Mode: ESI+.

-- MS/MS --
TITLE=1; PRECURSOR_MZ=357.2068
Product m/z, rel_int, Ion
105.034, 20, C7H5O+
163.075, 21, C10H11O2+
179.036, 17, 
245.081, 100, C14H13O4+
246.085, 17, 
301.144, 34, C18H21O4+
355.281, 5, 
357.207, 7, C22H29O4+ (precursor)
Assignment: Ion formula probably C22H29O4+. (p = 0.73). tR 7.3 min.

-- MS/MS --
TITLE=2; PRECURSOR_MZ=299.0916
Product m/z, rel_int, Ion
179.034, 100, C9H7O4+
180.037, 11, 
240.271, 5, 
254.284, 33, 
266.285, 7, 
284.295, 40, 
Assignment: Ion formula probably C17H15O5+. This spectrum alone may not be enough to confirm it. (p = 0.63). tR 6.8 min.

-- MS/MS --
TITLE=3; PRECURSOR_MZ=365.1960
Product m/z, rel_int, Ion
107.087, 12, C8H11+
147.080, 21, C10H11O+
149.059, 13, C9H9O2+
149.132, 21, 
161.060, 19, C10H9O2+
161.133, 12, C12H17+
175.076, 32, C11H11O2+
175.112, 13, C12H15O+
177.055, 23, C10H9O3+
189.093, 14, 
189.128, 26, C13H17O+
193.087, 21, C11H13O3+
203.070, 35, C12H11O3+
217.087, 32, C13H13O3+
217.122, 100, 
221.084, 15, 
231.136, 19, 
235.132, 49, 
241.122, 21, 
245.120, 15, 
259.134, 72, C16H19O3+
269.116, 23, 
273.112, 16, 
277.144, 23, C16H21O4+
287.127, 38, 
305.138, 18, C17H21O5+
311.166, 41, C20H23O3+
329.174, 51, 
Assignment: Likely formula C20H28O6 ([M+H]+, ion C20H29O6+). (p = 0.97). tR 5.5 min.
Chance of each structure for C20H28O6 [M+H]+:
- CC(C)C(=O)C1=C(O)C2(O)C(=O)CC3C(C)(C)C(C(C)(C)O)CC32C1=O: 0.19
- not listed: 0.81

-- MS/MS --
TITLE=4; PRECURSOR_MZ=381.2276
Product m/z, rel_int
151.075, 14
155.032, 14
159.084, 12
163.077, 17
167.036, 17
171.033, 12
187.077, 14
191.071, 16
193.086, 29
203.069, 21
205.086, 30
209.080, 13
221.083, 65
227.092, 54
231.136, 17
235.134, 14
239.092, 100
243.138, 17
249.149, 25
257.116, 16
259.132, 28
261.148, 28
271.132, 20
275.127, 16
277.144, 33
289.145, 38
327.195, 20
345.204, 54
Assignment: Ion formula probably C21H33O6+. Another ion of the same compound would help confirm this. tR 5.4 min.

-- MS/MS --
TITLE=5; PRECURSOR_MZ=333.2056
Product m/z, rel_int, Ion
105.034, 20, C7H5O+
149.060, 100, C9H9O2+
150.062, 15, 
197.133, 4, C15H17+
200.093, 5, 
211.148, 5, C16H19+
259.205, 6, 
269.191, 8, C19H25O+
287.200, 7, C19H27O2+
Assignment: [M+H]+ of C20H28O4; a weak lead is Carnosic acid, CC(C)c1cc2c(c(O)c1O)C1(C(=O)O)CCCC(C)(C)C1CC2 or something close to it. (p = 0.52). tR 4.6 min.
Chance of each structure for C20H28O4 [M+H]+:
- Carnosic acid, CC(C)c1cc2c(c(O)c1O)C1(C(=O)O)CCCC(C)(C)C1CC2: 0.46
- CC(C)c1cc(C=O)c(C2(C)CCCC(C)(C)C2C(=O)O)cc1O: 0.05
- not listed: 0.49

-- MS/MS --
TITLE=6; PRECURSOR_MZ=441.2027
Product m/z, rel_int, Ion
145.029, 27, C9H5O2+
149.060, 5, C9H9O2+
163.038, 10, 
177.055, 100, C10H9O3+ feruloyl acylium
178.060, 15, 
265.156, 6, 
Assignment: [M+H]+ of C24H28N2O6, probably Diferuloyl putrescine, COc1cc(C=CC(=O)NCCCCNC(=O)C=Cc2ccc(O)c(OC)c2)ccc1O. Class: Cinnamic acids and derivatives. (p = 0.83). tR 4.5 min.
Chance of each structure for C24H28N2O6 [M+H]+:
- Diferuloyl putrescine, COc1cc(C=CC(=O)NCCCCNC(=O)C=Cc2ccc(O)c(OC)c2)ccc1O: 0.83
- not listed: 0.17

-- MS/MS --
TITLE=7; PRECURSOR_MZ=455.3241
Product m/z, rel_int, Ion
70.067, 6, 
86.098, 58, 
87.102, 6, 
116.071, 100, C5H10NO2+
129.067, 6, C5H9N2O2+
147.080, 5, C10H11O+
166.085, 5, 
169.099, 6, 
181.098, 15, C9H13N2O2+
183.152, 5, 
193.131, 5, 
197.130, 43, C10H17N2O2+
198.133, 8, 
199.180, 34, C11H23N2O+
200.183, 6, 
211.145, 5, C11H19N2O2+
225.125, 8, C11H17N2O3+
227.176, 20, C12H23N2O2+
229.153, 11, 
255.118, 6, 
283.104, 5, 
286.143, 7, 
294.113, 5, 
311.084, 5, 
452.226, 11, 
452.267, 5, 
453.121, 9, 
453.200, 6, 
Assignment: Ion formula probably C23H43N4O5+. (p = 0.56). tR 4.2 min.
Chance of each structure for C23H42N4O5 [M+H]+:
- Ile-Ile-Ile-Pro, CCC(C)C(N)C(=O)NC(C(=O)NC(C(=O)N1CCCC1C(=O)O)C(C)CC)C(C)CC: 0.21
- CC(C)CC(N)C(=O)NC(CC(C)C)C(=O)NC(CC(C)C)C(=O)N1CCCC1C(=O)O: 0.05
- not listed: 0.74

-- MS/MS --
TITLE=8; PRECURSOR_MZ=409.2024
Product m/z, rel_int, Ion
121.067, 9, 
177.019, 100, C9H5O4+
178.022, 10, 
195.030, 76, C9H7O5+
196.032, 6, 
231.065, 7, C13H11O4+
233.082, 56, C13H13O4+
234.084, 10, 
251.089, 6, 
269.040, 7, 
297.076, 63, C17H13O5+
298.079, 11, 
353.138, 11, 
407.182, 8, 
Assignment: [M+H]+ of C25H28O5, probably 6,8-Diprenylnaringenin, CC(C)=CCc1c(O)c(CC=C(C)C)c2c(c1O)C(=O)CC(c1ccc(O)cc1)O2. Class: Flavonoids. (p = 0.71). tR 7.5 min.
Chance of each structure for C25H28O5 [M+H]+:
- 6,8-Diprenylnaringenin, CC(C)=CCc1c(O)c(CC=C(C)C)c2c(c1O)C(=O)CC(c1ccc(O)cc1)O2: 0.71
- CC(C)=CCc1c(O)c(CC=C(C)C)c2c(c1O)C(=O)C(c1ccc(O)cc1)CO2: 0.06
- not listed: 0.23

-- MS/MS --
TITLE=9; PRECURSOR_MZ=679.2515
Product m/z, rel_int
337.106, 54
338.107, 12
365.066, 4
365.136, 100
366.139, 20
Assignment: Ranked ion formulas (unconfirmed): C38H40NaO10+, score 0.52. Top candidate: [M+Na]+ of C38H40O10. Assuming C38H40NaO10+: main product ions: 365.136 C20H22NaO5+, 365.066 C20H13O7+, 337.106 C18H18NaO5+. tR 8.3 min.

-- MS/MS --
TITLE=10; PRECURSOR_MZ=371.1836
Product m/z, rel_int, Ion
105.071, 6, 
118.044, 7, 
131.091, 7, 
133.065, 21, C9H9O+
150.066, 13, 
159.081, 19, C11H11O+
165.089, 14, C8H14NaO2+
173.133, 16, C13H17+
178.099, 9, 
193.087, 56, C11H13O3+
194.088, 9, 
201.128, 100, C14H17O+
202.130, 15, 
225.129, 11, 
233.041, 7, 
239.108, 9, 
253.124, 18, 
257.118, 6, C16H17O3+
271.133, 17, C17H19O3+
295.168, 19, C18H24NaO2+
301.140, 8, 
313.179, 61, C18H26NaO3+
314.184, 9, 
315.120, 7, C16H20NaO5+
330.207, 7, 
353.172, 18, C20H26NaO4+
354.176, 6, 
371.184, 26, C20H28NaO5+ (precursor)
Assignment: Tentatively Isocohumulone, CC(C)=CCC(=O)C1(O)C(O)=C(C(=O)C(C)C)C(=O)C1CC=C(C)C (C20H28O5, [M+Na]+). Another ion of the same compound would help confirm this. (p = 0.51). tR 6.6 min.

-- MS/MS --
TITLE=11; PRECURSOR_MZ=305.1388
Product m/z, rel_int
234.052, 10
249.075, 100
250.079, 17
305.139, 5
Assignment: Likely formula C17H20O5 ([M+H]+, ion C17H21O5+). tR 6.5 min.

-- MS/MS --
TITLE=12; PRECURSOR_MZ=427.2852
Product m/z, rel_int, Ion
177.019, 8, C9H5O4+
195.030, 6, 
229.087, 11, C14H13O3+
245.082, 16, C14H13O4+
246.086, 5, 
247.097, 100, C14H15O4+
248.101, 16, 
301.141, 13, 
303.159, 17, C18H23O4+
Assignment: Likely formula C27H38O4 ([M+H]+, ion C27H39O4+). (p = 0.72). tR 8.8 min.

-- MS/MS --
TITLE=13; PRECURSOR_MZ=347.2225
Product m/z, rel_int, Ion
175.041, 11, 
175.076, 9, C11H11O2+
179.035, 4, C9H7O4+
205.084, 4, 
217.086, 56, C13H13O3+
218.089, 5, 
235.060, 4, 
235.097, 100, C13H15O4+
236.100, 9, 
291.160, 36, C17H23O4+
292.160, 5, 
Assignment: [M+H]+ of C21H30O4; a weak lead is Deoxyhumulone, CC(C)=CCc1c(O)c(CC=C(C)C)c(O)c(C(=O)CC(C)C)c1O or something close to it. (p = 0.51). tR 8.9 min.
Chance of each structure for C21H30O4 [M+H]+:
- Deoxyhumulone, CC(C)=CCc1c(O)c(CC=C(C)C)c(O)c(C(=O)CC(C)C)c1O: 0.26
- deoxyadlupulone, CCC(C)C(=O)c1c(O)c(CC=C(C)C)c(O)c(CC=C(C)C)c1O: 0.13
- not listed: 0.61

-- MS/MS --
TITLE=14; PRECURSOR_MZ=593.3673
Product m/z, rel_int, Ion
120.081, 7, 
159.119, 7, 
216.117, 5, 
253.196, 27, C19H25+
254.198, 10, 
271.206, 100, C19H27O+
272.208, 23, 
273.213, 5, 
337.109, 17, 
351.219, 10, 
355.262, 21, 
395.290, 10, 
413.308, 30, 
414.311, 15, 
431.318, 42, C27H43O4+
432.318, 12, 
576.267, 5, 
590.312, 8, 
591.219, 5, 
591.295, 7, 
591.337, 6, 
Assignment: Ion formula probably C33H53O9+. This spectrum alone may not be enough to confirm it. (p = 0.63). tR 5.0 min.

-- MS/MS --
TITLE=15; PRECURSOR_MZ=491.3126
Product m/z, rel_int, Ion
84.082, 45, C5H10N+
86.098, 18, 
129.104, 24, 
130.085, 20, 
147.113, 20, C6H15N2O2+
193.170, 20, C12H21N2+
194.156, 29, 
195.153, 20, 
201.127, 15, C14H17O+
211.180, 96, C12H23N2O+
212.181, 13, 
217.122, 15, C14H17O2+
237.160, 41, C13H21N2O2+
255.173, 19, 
259.133, 21, C16H19O3+
271.133, 12, C17H19O3+
272.139, 12, 
327.195, 44, C21H27O3+
328.201, 15, 
345.216, 29, 
360.237, 19, 
405.234, 20, 
429.308, 16, 
430.312, 13, 
455.290, 13, C27H39N2O4+
473.302, 100, C27H41N2O5+
474.306, 42, 
491.309, 27, C27H43N2O6+ (precursor)
Assignment: Ion formula probably C27H43N2O6+. (p = 0.60). tR 5.2 min.

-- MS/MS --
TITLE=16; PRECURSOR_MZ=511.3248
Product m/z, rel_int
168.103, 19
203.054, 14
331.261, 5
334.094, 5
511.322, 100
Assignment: Ion formula probably C26H48NaO8+. tR 5.4 min.

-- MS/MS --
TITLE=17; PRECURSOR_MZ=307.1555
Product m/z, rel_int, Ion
155.036, 5, 
167.035, 100, C8H7O4+
168.036, 11, 
223.097, 12, C12H15O4+
Assignment: Ion formula probably C17H23O5+. (p = 0.51). tR 7.9 min.

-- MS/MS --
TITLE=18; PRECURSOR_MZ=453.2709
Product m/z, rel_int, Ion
70.065, 10, C4H8N+
86.098, 78, C5H12N+
87.102, 5, 
116.071, 100, C5H10NO2+
117.073, 11, 
120.081, 11, C8H10N+
129.066, 18, C5H9N2O2+
143.118, 5, C7H15N2O+
159.094, 7, 
174.094, 9, 
181.095, 6, 
183.144, 7, 
192.102, 8, C11H14NO2+
197.130, 48, 
198.133, 16, 
199.180, 28, C11H23N2O+
209.092, 14, C10H13N2O3+
211.129, 5, C7H19N2O5+
212.095, 6, 
225.125, 11, 
229.151, 11, 
246.118, 6, 
272.087, 5, 
287.139, 6, 
297.079, 6, 
298.178, 5, 
405.169, 6, 
451.201, 11, 
Assignment: Ion formula probably C22H37N4O6+. (p = 0.79). tR 4.2 min.

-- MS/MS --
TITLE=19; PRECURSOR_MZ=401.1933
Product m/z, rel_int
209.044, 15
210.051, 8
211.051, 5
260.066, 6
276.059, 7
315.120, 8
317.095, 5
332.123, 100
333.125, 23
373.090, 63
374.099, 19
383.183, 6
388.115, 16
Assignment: Ion formula C21H30NaO6+; adduct and structure open. Another ion of the same compound would help confirm this. Some main peaks are unassigned, so the spectrum may be mixed. tR 5.7 min.

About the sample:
Source given for the study: food fermentation metagenome
Acquired on: maXis
Preparation in this study: Ethanol extraction of fermented liquids; C18 reversed-phase UHPLC, Bruker maXis Impact, positive polarity LC-MS/MS.
Run details: method: C18 RP-UHPLC, positive mode, maXis Impact; extract: ethanol
Project: GFOP - Food - Plate3 fermentedLQ
MassIVE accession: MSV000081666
